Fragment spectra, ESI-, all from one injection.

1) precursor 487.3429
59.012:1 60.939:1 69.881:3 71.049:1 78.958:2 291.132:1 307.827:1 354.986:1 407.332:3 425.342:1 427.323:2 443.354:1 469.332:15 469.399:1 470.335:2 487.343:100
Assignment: Tentative composition C30H47O5-. This spectrum alone may not be enough to confirm it. Estimated probability 0.67. Collision energy 27.5.
Annotated peaks: 407.332 C29H43O-; 425.342 C29H45O2-; 427.323 C28H43O3-; 443.354 C29H47O3-; 469.332 C30H45O4-; 487.343 C30H47O5- precursor

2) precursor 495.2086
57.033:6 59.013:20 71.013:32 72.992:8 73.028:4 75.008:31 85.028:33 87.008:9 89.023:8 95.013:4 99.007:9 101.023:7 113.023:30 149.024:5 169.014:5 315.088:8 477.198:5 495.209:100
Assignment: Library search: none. Ranked ion formulas (unconfirmed): C22H31N4O9- (score 0.09, explains 92%). Precursor loses H2O to 477.198. Collision energy 27.5.

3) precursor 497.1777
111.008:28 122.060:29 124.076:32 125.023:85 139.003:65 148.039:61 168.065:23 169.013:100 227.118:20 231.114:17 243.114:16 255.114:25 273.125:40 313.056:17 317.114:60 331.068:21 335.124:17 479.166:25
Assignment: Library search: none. No confident formula. Precursor loses C6H12O6 to 317.114. Collision energy 27.5.

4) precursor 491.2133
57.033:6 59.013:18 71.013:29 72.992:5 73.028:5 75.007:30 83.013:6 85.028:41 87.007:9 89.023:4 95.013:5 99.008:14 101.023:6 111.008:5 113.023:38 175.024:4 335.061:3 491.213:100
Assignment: Tentative composition C22H35O12-. This spectrum alone may not be enough to confirm it. Collision energy 27.5.

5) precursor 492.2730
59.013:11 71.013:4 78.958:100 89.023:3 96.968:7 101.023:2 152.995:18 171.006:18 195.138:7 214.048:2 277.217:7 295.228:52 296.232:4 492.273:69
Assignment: The ion is C23H43NO8P-. Collision energy 27.5.

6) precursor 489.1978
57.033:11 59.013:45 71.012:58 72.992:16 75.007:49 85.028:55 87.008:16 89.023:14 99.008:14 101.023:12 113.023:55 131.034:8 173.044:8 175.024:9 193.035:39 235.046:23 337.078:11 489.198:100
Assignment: C22H33O12-; most likely C22H34O12 as [M-H]-. No structure assigned. Collision energy 27.5.

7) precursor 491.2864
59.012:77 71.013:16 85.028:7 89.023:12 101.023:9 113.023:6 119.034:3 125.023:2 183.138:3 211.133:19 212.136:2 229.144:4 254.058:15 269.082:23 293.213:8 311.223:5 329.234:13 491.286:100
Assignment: Tentative composition C24H43O10-. This spectrum alone may not be enough to confirm it. Collision energy 27.5.

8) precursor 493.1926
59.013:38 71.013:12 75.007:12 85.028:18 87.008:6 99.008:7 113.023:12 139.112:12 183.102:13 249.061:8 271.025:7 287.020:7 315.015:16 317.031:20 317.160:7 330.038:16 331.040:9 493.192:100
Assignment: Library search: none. No confident formula. Precursor loses C6H8O6 to 317.160. Collision energy 27.5.

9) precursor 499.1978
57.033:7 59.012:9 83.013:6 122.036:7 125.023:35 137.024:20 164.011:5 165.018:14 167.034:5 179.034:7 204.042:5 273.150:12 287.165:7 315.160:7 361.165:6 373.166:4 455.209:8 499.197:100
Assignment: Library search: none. Ranked ion formulas (unconfirmed): C28H27N4O5- (score 0.16, explains 100%). Precursor loses CO2 to 455.209. Low-mass fragments fit 122.036 C5H4N3O-. Collision energy 27.5.

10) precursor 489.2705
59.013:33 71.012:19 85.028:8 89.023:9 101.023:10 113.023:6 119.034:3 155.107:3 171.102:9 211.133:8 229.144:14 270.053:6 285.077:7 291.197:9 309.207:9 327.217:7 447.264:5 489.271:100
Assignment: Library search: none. No confident formula. Precursor loses C6H10O5 to 327.217, C6H12O6 to 309.207. Collision energy 27.5.

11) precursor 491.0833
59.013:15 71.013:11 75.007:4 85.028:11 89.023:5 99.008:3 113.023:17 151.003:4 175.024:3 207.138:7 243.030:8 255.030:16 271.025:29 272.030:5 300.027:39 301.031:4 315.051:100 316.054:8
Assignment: [M-H]- of C22H20O13; probably COc1cc(-c2oc3cc(O)cc(O)c3c(=O)c2OC2OC(C(=O)O)C(O)C(O)C2O)ccc1O or a near isomer. Likely class: Flavonoids. Estimated probability 0.90. Collision energy 27.5.
Ranked candidates for C22H20O13 [M-H]-: COc1cc(-c2oc3cc(O)cc(O)c3c(=O)c2OC2OC(C(=O)O)C(O)C(O)C2O)ccc1O (37%); something else (63%)
Annotated peaks: 243.030 C13H7O5-; 300.027 C15H8O7-•; 315.051 C16H11O7-

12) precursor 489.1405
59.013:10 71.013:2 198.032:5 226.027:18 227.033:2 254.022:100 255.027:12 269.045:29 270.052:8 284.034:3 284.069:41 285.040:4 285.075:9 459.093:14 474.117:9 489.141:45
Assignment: Tentative composition C24H25O11-. Estimated probability 0.83. Collision energy 27.5.
Annotated peaks: 269.045 C15H9O5-; 284.069 C16H12O5-•; 285.040 C15H9O6-; 459.093 C22H19O11-; 489.141 C24H25O11- precursor

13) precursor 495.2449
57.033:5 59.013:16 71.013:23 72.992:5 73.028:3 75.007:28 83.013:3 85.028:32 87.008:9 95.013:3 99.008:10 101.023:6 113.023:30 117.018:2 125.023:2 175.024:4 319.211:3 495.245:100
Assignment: C22H39O12-; most likely C22H40O12 as [M-H]-. No structure assigned. Collision energy 27.5.

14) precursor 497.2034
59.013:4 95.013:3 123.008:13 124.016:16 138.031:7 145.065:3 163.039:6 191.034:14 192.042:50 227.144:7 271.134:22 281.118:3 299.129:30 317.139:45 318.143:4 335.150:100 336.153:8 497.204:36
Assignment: C24H33O11-; most likely C24H34O11 as [M-H]-. No structure assigned. Estimated probability 0.76. Collision energy 27.5.
Annotated peaks: 124.016 C6H4O3-•; 163.039 C9H7O3-; 191.034 C10H7O4-; 192.042 C10H8O4-•; 227.144 C16H19O-; 271.134 C17H19O3-; 299.129 C18H19O4-; 317.139 C18H21O5-; 335.150 C18H23O6-; 497.204 C24H33O11- precursor

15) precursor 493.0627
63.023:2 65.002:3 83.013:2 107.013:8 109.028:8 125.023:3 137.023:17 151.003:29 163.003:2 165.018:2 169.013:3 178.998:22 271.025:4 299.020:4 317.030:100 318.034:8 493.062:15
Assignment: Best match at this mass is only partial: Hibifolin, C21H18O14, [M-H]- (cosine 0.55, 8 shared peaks). No confident formula. Precursor loses C6H8O6 to 317.030. Collision energy 27.5.

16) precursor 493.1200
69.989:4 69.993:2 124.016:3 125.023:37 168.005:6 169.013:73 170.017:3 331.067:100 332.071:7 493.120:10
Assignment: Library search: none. No confident formula. Precursor loses C6H10O5 to 331.067, C12H20O10 to 169.013. Collision energy 27.5.

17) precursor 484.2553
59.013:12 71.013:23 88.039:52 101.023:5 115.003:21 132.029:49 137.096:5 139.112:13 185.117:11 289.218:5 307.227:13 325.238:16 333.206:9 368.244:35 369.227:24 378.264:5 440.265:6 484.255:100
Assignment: C24H38NO9-; most likely C24H39NO9 as [M-H]-. No structure assigned. Collision energy 27.5.

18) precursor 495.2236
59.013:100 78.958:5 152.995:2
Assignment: Tentative composition C25H35O10-. Collision energy 27.5.

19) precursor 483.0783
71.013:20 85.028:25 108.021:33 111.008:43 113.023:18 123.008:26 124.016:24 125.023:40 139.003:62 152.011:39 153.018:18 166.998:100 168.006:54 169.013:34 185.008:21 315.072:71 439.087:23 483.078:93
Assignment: Tentatively O=C(OCC1OC(OC(=O)c2cc(O)c(O)c(O)c2)C(O)C(O)C1O)c1cc(O)c(O)c(O)c1 or a related isomer (C20H20O14, [M-H]-). Estimated probability 0.58. Collision energy 27.5.
Annotated peaks: 124.016 C6H4O3-•; 153.018 C7H5O4-; 168.006 C7H4O5-•; 185.008 C7H5O6-; 315.072 C13H15O9-; 439.087 C19H19O12-; 483.078 C20H19O14- precursor

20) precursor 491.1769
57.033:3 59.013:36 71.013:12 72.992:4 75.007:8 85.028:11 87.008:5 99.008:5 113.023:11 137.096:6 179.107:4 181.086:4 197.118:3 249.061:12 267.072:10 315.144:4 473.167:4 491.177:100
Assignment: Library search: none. No confident formula. Precursor loses H2O to 473.167. Collision energy 27.5.

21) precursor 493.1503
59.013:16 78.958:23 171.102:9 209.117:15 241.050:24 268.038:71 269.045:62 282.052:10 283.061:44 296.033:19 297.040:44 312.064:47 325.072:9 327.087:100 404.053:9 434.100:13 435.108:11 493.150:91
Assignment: C27H25O9-; most likely C27H26O9 as [M-H]-. No structure assigned. Estimated probability 0.85. Collision energy 27.5.
Annotated peaks: 209.117 C12H17O3-; 241.050 C14H9O4-; 268.038 C15H8O5-•; 269.045 C15H9O5-; 283.061 C16H11O5-; 297.040 C16H9O6-; 312.064 C17H12O6-•; 325.072 C18H13O6-; 327.087 C18H15O6-; 434.100 C24H18O8-•; 435.108 C24H19O8-; 493.150 C27H25O9- precursor

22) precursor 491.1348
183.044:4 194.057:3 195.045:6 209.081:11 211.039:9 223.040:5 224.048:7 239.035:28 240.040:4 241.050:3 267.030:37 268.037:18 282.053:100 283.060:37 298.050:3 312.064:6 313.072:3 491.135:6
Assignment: [M-H]- of C27H24O9; best candidate, uncertain: COc1ccc(-c2coc3c4c(ccc3c2=O)OC(c2cc(OC)c(O)c(OC)c2)C(CO)O4)cc1. Likely class: Isoflavonoids. Estimated probability 0.55. Collision energy 27.5.
Ranked candidates for C27H24O9 [M-H]-: COc1ccc(-c2coc3c4c(ccc3c2=O)OC(c2cc(OC)c(O)c(OC)c2)C(CO)O4)cc1 (55%); something else (45%)
Annotated peaks: 195.045 C13H7O2-; 209.081 C11H13O4-; 268.037 C15H8O5-•; 282.053 C16H10O5-•; 491.135 C27H23O9- precursor

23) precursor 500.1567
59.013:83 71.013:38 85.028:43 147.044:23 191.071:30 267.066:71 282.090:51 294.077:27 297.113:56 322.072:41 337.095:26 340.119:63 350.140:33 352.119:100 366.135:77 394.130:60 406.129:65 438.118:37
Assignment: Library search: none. No confident formula. Collision energy 27.5.

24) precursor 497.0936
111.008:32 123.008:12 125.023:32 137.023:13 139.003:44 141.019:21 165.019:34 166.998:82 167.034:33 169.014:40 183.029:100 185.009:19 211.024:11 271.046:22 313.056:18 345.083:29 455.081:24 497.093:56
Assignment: C21H21O14-; most likely C21H22O14 as [M-H]-. No structure assigned. Estimated probability 0.82. Collision energy 27.5.
Annotated peaks: 141.019 C6H5O4-; 165.019 C8H5O4-; 167.034 C8H7O4-; 169.014 C7H5O5-; 183.029 C8H7O5-; 185.009 C7H5O6-; 211.024 C9H7O6-; 271.046 C11H11O8-; 313.056 C13H13O9-; 345.083 C14H17O10-; 497.093 C21H21O14- precursor

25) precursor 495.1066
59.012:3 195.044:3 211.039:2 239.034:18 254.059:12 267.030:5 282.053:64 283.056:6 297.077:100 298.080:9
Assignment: Tentatively 6,4'-Dimethoxyisoflavone-7-glucoside, COc1ccc(-c2coc3cc(OC4OC(CO)C(O)C(O)C4O)c(OC)cc3c2=O)cc1 or a related isomer (C23H24O10, [M+Cl]-). Estimated probability 0.52. Collision energy 27.5.
Ranked candidates for C23H24O10 [M+Cl]-: 6,4'-Dimethoxyisoflavone-7-glucoside, COc1ccc(-c2coc3cc(OC4OC(CO)C(O)C(O)C4O)c(OC)cc3c2=O)cc1 (52%); COc1cc(OC)c2c(=O)c(-c3ccc(OC4OC(CO)C(O)C(O)C4O)cc3)coc2c1 (10%); COc1ccc(-c2coc3cc(OC4OC(CO)C(O)C(O)C4O)ccc3c2=O)cc1OC (6%); something else (32%)
Annotated peaks: 254.059 C15H10O4-•; 282.053 C16H10O5-•; 297.077 C17H13O5-

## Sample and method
Study organism: Indigofera bungeana
MS platform: Q Exactive
Study: Reference metabolome of Indigofera bungeana, several tissues, redundant spectra removed
